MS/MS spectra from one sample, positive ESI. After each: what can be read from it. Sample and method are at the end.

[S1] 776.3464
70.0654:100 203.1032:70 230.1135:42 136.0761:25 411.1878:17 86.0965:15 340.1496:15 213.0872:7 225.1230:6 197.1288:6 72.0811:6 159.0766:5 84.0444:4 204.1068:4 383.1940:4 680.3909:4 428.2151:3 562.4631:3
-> C35H50N7O13+; most likely C35H49N7O13 as [M+H]+. No structure assigned. RT 4.1 min.
Chance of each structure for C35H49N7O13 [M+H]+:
CC(C)CC(NC(=O)C1CCC(=O)N1)C(=O)NC(CC(=O)O)C(=O)NC(C)C(=O)NC(Cc1ccc(O)cc1)C(=O)N1CCCC1C(=O)NC(CO)C(=O)O (in silico): 0.13
CCC(C)C(NC(=O)C1CCC(=O)N1)C(=O)NC(CC(=O)O)C(=O)NC(C)C(=O)NC(Cc1ccc(O)cc1)C(=O)N1CCCC1C(=O)NC(CO)C(=O)O (in silico): 0.05
not listed: 0.82
Peak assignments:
340.1496: C13H20N6O5+•
230.1135: C9H16N3O4+
225.1230: C11H17N2O3+
213.0872: C9H13N2O4+
203.1032: C8H15N2O4+
197.1288: C10H17N2O2+
159.0766: C6H11N2O3+
136.0761: C8H10NO+
86.0965: C5H12N+
72.0811: C4H10N+
70.0654: C4H8N+

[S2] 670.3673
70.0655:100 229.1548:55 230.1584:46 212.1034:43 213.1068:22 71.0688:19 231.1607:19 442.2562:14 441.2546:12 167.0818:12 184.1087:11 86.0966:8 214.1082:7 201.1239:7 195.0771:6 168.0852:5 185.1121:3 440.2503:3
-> Fragments with one fitting formula: 167.0818 C8H11N2O2+, 86.0966 C5H12N+, 70.0655 C4H8N+. Commonly read as 70.0655 (proline immonium), though other structures fit. RT 4.1 min.

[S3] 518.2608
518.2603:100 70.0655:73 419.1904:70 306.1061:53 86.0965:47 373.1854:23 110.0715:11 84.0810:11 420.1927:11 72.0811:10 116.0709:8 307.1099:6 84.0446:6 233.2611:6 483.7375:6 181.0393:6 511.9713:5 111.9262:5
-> Tentative composition C23H37N5NaO7+. A better scan would help confirm this. RT 4.1 min.
Chance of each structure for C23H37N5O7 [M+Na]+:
CCC(C)C(NC(=O)C1CCCN1C(=O)CNC(=O)C1CCC(=O)N1)C(=O)NC(C(=O)O)C(C)C (in silico): 0.10
CC(C)CC(NC(=O)C1CCCN1C(=O)CNC(=O)C1CCC(=O)N1)C(=O)NC(C(=O)O)C(C)C (in silico): 0.05
not listed: 0.85
Peak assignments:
518.2603: C23H37N5NaO7+ precursor
419.1904: C18H28N4NaO6+ loss of C5H9NO
373.1854: C17H26N4NaO4+
306.1061: C12H17N3NaO5+
116.0709: C5H10NO2+
110.0715: C5H8N3+
86.0965: C5H12N+
84.0810: C5H10N+
84.0446: C4H6NO+
72.0811: C4H10N+
70.0655: C4H8N+

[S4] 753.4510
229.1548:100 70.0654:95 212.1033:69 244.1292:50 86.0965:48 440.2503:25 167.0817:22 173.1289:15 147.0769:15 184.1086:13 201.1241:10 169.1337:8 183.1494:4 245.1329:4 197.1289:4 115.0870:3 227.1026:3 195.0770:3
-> C35H61N8O10+; most likely C35H60N8O10 as [M+H]+. No structure assigned. RT 4.0 min.
Peak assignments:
244.1292: C10H18N3O4+
229.1548: C11H21N2O3+
212.1033: C9H14N3O3+
201.1241: C9H17N2O3+
184.1086: C8H14N3O2+
183.1494: C10H19N2O+
173.1289: C8H17N2O2+
169.1337: C9H17N2O+
167.0817: C8H11N2O2+
147.0769: C5H11N2O3+
86.0965: C5H12N+
70.0654: C4H8N+

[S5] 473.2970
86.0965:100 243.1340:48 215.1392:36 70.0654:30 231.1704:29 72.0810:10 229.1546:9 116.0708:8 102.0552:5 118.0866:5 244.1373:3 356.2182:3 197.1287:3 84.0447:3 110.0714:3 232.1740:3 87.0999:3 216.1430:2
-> Tentative composition C22H41N4O7+. RT 4.2 min.
Peak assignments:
243.1340: C11H19N2O4+
231.1704: C11H23N2O3+
229.1546: C11H21N2O3+
215.1392: C10H19N2O3+
118.0866: C5H12NO2+
116.0708: C5H10NO2+
102.0552: C4H8NO2+
86.0965: C5H12N+
72.0810: C4H10N+
70.0654: C4H8N+

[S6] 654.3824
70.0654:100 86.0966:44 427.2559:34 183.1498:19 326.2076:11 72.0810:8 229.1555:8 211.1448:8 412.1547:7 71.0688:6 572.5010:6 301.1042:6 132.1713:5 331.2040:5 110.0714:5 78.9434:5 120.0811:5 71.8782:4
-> C30H52N7O9+; most likely C30H51N7O9 as [M+H]+. No structure assigned. A better scan would help confirm this. RT 4.2 min.
Chance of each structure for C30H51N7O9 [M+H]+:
CCC(C)C(NC(=O)C(N)CC(N)=O)C(=O)N1CCCC1C(=O)N1CCCC1C(=O)NC(CC(C)C)C(=O)NC(C(=O)O)C(C)O: 0.09
CC(C)CC(NC(=O)C1CCCN1C(=O)C1CCCN1C(=O)C(CC(C)C)NC(=O)C(N)CC(N)=O)C(=O)NC(C(=O)O)C(C)O: 0.07
CCC(C)C(NC(=O)C1CCCN1C(=O)C(CCC(=O)O)NC(=O)C(C)NC(=O)C(N)CCCCN)C(=O)N1CCCC1C(=O)O (in silico): 0.04
not listed: 0.80
Peak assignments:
427.2559: C20H35N4O6+
326.2076: C16H28N3O4+
229.1555: C11H21N2O3+
211.1448: C11H19N2O2+
183.1498: C10H19N2O+
120.0811: C8H10N+
110.0714: C5H8N3+
86.0966: C5H12N+
72.0810: C4H10N+
70.0654: C4H8N+

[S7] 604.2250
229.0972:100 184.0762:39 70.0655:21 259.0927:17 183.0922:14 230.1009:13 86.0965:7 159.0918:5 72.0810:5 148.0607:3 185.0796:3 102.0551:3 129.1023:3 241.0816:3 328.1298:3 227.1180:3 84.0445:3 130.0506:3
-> Fragments with one fitting formula: 159.0918 C10H11N2+, 86.0965 C5H12N+, 70.0655 C4H8N+. Commonly read as 70.0655 (proline immonium), though other structures fit. RT 4.1 min.

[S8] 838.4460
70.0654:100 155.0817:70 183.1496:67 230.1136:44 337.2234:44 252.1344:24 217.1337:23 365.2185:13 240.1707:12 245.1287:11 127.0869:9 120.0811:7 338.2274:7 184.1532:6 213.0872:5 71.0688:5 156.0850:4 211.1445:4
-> [M+H]+ of C41H59N9O10; a weak lead is CCC(C)C(NC(=O)C1CCCN1C(=O)CNC(=O)C1CCCN1C(=O)C(Cc1ccccc1)NC(=O)C1CCCN1)C(=O)N1CCCC1C(=O)NC(CC(N)=O)C(=O)O or something close to it. RT 4.3 min.
Chance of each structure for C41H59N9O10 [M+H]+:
CCC(C)C(NC(=O)C1CCCN1C(=O)CNC(=O)C1CCCN1C(=O)C(Cc1ccccc1)NC(=O)C1CCCN1)C(=O)N1CCCC1C(=O)NC(CC(N)=O)C(=O)O: 0.42
CC(C)CC(NC(=O)C1CCCN1C(=O)CNC(=O)C1CCCN1C(=O)C(Cc1ccccc1)NC(=O)C1CCCN1)C(=O)N1CCCC1C(=O)NC(CC(N)=O)C(=O)O (in silico): 0.03
not listed: 0.55
Peak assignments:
252.1344: C12H18N3O3+
245.1287: C14H17N2O2+
240.1707: C12H22N3O2+
230.1136: C9H16N3O4+
217.1337: C13H17N2O+
213.0872: C9H13N2O4+
183.1496: C10H19N2O+
155.0817: C7H11N2O2+
127.0869: C6H11N2O+
120.0811: C8H10N+
70.0654: C4H8N+

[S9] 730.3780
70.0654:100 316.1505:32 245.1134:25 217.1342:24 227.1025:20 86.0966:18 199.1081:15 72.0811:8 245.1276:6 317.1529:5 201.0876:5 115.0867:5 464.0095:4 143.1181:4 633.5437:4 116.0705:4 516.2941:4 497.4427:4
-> C35H52N7O10+; most likely C35H51N7O10 as [M+H]+. No structure assigned. RT 4.1 min.
Chance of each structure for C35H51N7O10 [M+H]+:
CC(C)CC(NC(=O)CN)C(=O)NC(C)C(=O)N1CCCC1C(=O)NC(Cc1ccccc1)C(=O)N1CCCC1C(=O)NC(CCC(=O)O)C(=O)O (in silico): 0.15
not listed: 0.85
Peak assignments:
516.2941: C25H38N7O5+
316.1505: C13H22N3O6+
245.1134: C10H17N2O5+
227.1025: C10H15N2O4+
217.1342: C13H17N2O+
201.0876: C8H13N2O4+
199.1081: C9H15N2O3+
143.1181: C7H15N2O+
116.0705: C5H10NO2+
115.0867: C5H11N2O+
86.0966: C5H12N+
72.0811: C4H10N+
70.0654: C4H8N+

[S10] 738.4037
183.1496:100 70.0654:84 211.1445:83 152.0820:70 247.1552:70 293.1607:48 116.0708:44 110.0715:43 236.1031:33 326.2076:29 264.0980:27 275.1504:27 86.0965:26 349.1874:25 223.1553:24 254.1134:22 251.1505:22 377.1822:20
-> C34H56N7O11+; most likely C34H55N7O11 as [M+H]+. No structure assigned. RT 4.2 min.
Chance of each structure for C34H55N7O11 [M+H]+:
CC(C)CC(NC(=O)C1CCCN1C(=O)C(CC(C)C)NC(=O)C(Cc1cnc[nH]1)NCC(=O)C(O)C(O)C(O)CO)C(=O)N1CCCC1C(=O)O (in silico): 0.13
not listed: 0.87
Peak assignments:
326.2076: C16H28N3O4+
264.0980: C12H14N3O4+
254.1134: C11H16N3O4+
251.1505: C12H19N4O2+
236.1031: C11H14N3O3+
211.1445: C11H19N2O2+
183.1496: C10H19N2O+
152.0820: C7H10N3O+
116.0708: C5H10NO2+
110.0715: C5H8N3+
86.0965: C5H12N+
70.0654: C4H8N+

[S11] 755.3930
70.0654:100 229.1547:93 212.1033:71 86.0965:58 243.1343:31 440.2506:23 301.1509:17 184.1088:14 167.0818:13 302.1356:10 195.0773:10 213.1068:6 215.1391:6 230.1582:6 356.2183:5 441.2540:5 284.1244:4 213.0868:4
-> C33H55N8O12+; most likely C33H54N8O12 as [M+H]+. No structure assigned. RT 4.1 min.
Peak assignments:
356.2183: C17H30N3O5+
302.1356: C12H20N3O6+
301.1509: C12H21N4O5+
284.1244: C12H18N3O5+
243.1343: C11H19N2O4+
229.1547: C11H21N2O3+
215.1391: C10H19N2O3+
212.1033: C9H14N3O3+
195.0773: C9H11N2O3+
184.1088: C8H14N3O2+
167.0818: C8H11N2O2+
86.0965: C5H12N+
70.0654: C4H8N+

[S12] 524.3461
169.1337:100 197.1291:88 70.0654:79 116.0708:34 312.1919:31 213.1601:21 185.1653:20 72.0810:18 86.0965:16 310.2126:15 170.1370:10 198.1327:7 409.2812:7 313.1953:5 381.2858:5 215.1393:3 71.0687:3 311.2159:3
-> [M+H]+ of C26H45N5O6; a weak lead is CC(C)CC(NC(=O)C(N)C(C)C)C(=O)N1CCCC1C(=O)NC(C(=O)N1CCCC1C(=O)O)C(C)C or something close to it. RT 4.2 min.
Chance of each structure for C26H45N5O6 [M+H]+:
CC(C)CC(NC(=O)C(N)C(C)C)C(=O)N1CCCC1C(=O)NC(C(=O)N1CCCC1C(=O)O)C(C)C: 0.61
CCC(C)C(NC(=O)C(N)C(C)C)C(=O)N1CCCC1C(=O)NC(C(=O)N1CCCC1C(=O)O)C(C)C (in silico): 0.03
not listed: 0.36
Peak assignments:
409.2812: C21H37N4O4+
381.2858: C20H37N4O3+
312.1919: C15H26N3O4+
310.2126: C16H28N3O3+
213.1601: C11H21N2O2+
197.1291: C10H17N2O2+
185.1653: C10H21N2O+
169.1337: C9H17N2O+
116.0708: C5H10NO2+
86.0965: C5H12N+
72.0810: C4H10N+
70.0654: C4H8N+

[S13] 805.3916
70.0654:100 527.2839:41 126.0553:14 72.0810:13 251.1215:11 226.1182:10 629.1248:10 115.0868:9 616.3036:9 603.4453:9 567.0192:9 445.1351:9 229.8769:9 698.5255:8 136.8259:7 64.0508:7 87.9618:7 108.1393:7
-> C37H57N8O10S+; most likely C37H56N8O10S as [M+H]+. No structure assigned. A better scan would help confirm this. RT 4.3 min.
Chance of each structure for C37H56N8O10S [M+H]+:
CSCCC(N)C(=O)NC(Cc1ccccc1)C(=O)N1CCCC1C(=O)N1CCCC1C(=O)NC(CCC(N)=O)C(=O)NC(CO)C(=O)NC(C(=O)O)C(C)C (in silico): 0.15
not listed: 0.85
Peak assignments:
226.1182: C10H16N3O3+
126.0553: C6H8NO2+
115.0868: C5H11N2O+
72.0810: C4H10N+
70.0654: C4H8N+

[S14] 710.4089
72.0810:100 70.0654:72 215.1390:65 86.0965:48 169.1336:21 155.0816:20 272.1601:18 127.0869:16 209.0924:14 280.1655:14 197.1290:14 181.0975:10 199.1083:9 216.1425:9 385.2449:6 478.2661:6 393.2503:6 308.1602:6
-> [M+H]+ of C33H55N7O10; probably CC(C)CC(NC(=O)C(NC(=O)C1CCCN1C(=O)C(N)CCC(=O)O)C(C)C)C(=O)NCC(=O)N1CCCC1C(=O)NC(C(=O)O)C(C)C or a near isomer. RT 4.2 min.
Chance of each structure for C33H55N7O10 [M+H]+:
CC(C)CC(NC(=O)C(NC(=O)C1CCCN1C(=O)C(N)CCC(=O)O)C(C)C)C(=O)NCC(=O)N1CCCC1C(=O)NC(C(=O)O)C(C)C: 0.74
not listed: 0.26
Peak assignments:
393.2503: C20H33N4O4+
308.1602: C15H22N3O4+
280.1655: C14H22N3O3+
272.1601: C12H22N3O4+
215.1390: C10H19N2O3+
209.0924: C10H13N2O3+
199.1083: C9H15N2O3+
197.1290: C10H17N2O2+
181.0975: C9H13N2O2+
169.1336: C9H17N2O+
155.0816: C7H11N2O2+
127.0869: C6H11N2O+
86.0965: C5H12N+
72.0810: C4H10N+
70.0654: C4H8N+

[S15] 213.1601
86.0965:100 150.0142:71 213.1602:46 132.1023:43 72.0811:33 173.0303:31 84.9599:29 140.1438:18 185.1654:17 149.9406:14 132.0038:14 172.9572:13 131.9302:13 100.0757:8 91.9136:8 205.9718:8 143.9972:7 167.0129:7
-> Tentative composition C11H21N2O2+. Class: Carboxylic acids and derivatives. RT 4.3 min.
Peak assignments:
213.1602: C11H21N2O2+ precursor
185.1654: C10H21N2O+ loss of CO
140.1438: C9H18N+ loss of C2H3NO2
132.1023: C6H14NO2+ loss of C5H7N
100.0757: C5H10NO+
86.0965: C5H12N+
72.0811: C4H10N+

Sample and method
Sample origin: Staphylococcus aureus
Mass spectrometer: Q Exactive
Preparation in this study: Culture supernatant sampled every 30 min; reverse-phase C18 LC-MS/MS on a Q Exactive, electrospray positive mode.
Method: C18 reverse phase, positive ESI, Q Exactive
Medium: RPMI + 10% LB
Time: 60 min
Material: culture supernatant
Strain: USA300
Data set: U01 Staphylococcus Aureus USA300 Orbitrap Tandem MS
Tags: RPMI, CA-MHB, Exometabolomics
MassIVE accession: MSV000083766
